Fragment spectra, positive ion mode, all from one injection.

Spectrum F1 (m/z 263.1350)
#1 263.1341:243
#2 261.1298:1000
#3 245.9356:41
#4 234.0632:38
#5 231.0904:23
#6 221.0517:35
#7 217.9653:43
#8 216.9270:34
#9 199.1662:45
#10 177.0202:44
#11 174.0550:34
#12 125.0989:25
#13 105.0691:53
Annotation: Best ion formula, uncertain: C12H20N2NaO3+. Another ion of the same compound would help confirm this. RT = 2.1 min

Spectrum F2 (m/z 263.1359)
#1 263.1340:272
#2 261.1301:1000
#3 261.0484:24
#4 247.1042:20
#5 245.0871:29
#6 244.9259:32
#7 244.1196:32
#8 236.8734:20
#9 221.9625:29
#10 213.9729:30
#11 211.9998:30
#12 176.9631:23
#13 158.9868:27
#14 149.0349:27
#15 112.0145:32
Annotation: Best ion formula, uncertain: C12H20N2NaO3+. Another ion of the same compound would help confirm this. RT = 2.1 min

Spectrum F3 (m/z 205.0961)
#1 189.0771:64
#2 188.0709:1000 <C11H10NO2+ (NH3 lost)>
#3 172.0636:52
#4 171.9722:39
#5 158.9680:81
#6 146.0595:371
#7 145.0796:86
#8 144.0777:111
#9 133.0849:61
#10 132.0687:79
#11 118.0689:135
Annotation: [M+H]+ of C11H12N2O2, probably Tryptophan, NC(Cc1c[nH]c2ccccc12)C(=O)O. A better scan would help confirm this. RT = 1.8 min.
Chance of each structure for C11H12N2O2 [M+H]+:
Tryptophan, NC(Cc1c[nH]c2ccccc12)C(=O)O 0.85
other 0.15

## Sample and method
Organism: Homo sapiens
MS platform: maXis impact HD
Sample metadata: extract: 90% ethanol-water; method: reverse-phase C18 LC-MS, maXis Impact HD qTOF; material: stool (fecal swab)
Project: American Gut Phase 1 - Metabolomics
MassIVE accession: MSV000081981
